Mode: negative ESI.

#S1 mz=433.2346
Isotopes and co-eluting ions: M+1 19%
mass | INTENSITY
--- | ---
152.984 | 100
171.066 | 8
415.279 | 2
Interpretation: Tentative composition C21H38O7P-. A better scan would help confirm this. Retention time: 32.7 min. Energy setting: 35.

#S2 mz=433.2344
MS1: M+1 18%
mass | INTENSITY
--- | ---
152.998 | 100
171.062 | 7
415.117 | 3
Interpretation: Tentative composition C21H38O7P-. A better scan would help confirm this. Much of the strong signal is not assigned to this ion. Retention time: 32.6 min. Energy setting: 35.

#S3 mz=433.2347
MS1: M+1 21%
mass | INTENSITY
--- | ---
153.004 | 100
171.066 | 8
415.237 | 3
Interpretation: Tentative composition C21H38O7P-. A better scan would help confirm this. Retention time: 32.7 min. Energy setting: 35.

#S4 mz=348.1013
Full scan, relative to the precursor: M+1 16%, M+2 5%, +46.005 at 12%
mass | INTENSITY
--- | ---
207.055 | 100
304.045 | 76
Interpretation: Tentatively Ampicillin, CC1(C)SC2C(NC(=O)C(N)c3ccccc3)C(=O)N2C1C(=O)O or a related isomer (C16H19N3O4S, [M-H]-). A better scan would help confirm this. Retention time: 32.6 min. Energy setting: 35.
Structure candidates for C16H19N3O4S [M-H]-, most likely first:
- Ampicillin, CC1(C)SC2C(NC(=O)C(N)c3ccccc3)C(=O)N2C1C(=O)O, p=0.56
- CC1(C)SC2CN(NC(=O)Cc3ccccc3)C(=O)N2C1C(=O)O, p=0.06
- Penicillin T, CC1(C)SC2C(NC(=O)Cc3ccc(N)cc3)C(=O)N2C1C(=O)O, p=0.06
- cephradine, CC1=C(C(=O)O)N2C(=O)C(NC(=O)C(N)C3=CCC=CC3)C2SC1, p=0.04
- none of these, p=0.28
Peak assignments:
- 207.055: C13H7N2O-

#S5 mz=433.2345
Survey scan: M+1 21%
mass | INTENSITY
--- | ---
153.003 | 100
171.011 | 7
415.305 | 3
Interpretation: Tentative composition C21H38O7P-. A better scan would help confirm this. Retention time: 32.7 min. Energy setting: 35.

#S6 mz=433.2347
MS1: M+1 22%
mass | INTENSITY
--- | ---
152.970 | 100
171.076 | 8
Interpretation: Tentative composition C21H38O7P-. A better scan would help confirm this. Much of the strong signal is not assigned to this ion. Retention time: 32.8 min. Energy setting: 35.

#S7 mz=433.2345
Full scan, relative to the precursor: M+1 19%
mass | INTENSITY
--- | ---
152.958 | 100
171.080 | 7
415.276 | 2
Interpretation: Tentatively the lipid LPA 18:2 (C21H39O7P, [M-H]-). A better scan would help confirm this. Retention time: 32.7 min. Energy setting: 35.
Peak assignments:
- 171.080: C5H16O4P-
- 152.958: C2H2O6P-

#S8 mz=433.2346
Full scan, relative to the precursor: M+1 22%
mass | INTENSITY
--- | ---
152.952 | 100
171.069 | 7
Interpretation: Tentative composition C21H38O7P-. A better scan would help confirm this. Much of the strong signal is not assigned to this ion. Retention time: 32.8 min. Energy setting: 35.

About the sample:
Listed for the study as a whole: Jatropha curcas, blank sample
Mass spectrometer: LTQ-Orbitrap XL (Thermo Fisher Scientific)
Sample metadata: isolate: KDRI2022_SE15_JC0002; dev stage: stage 2; organism: Jatropha curcas; tissue: fruit
Dataset: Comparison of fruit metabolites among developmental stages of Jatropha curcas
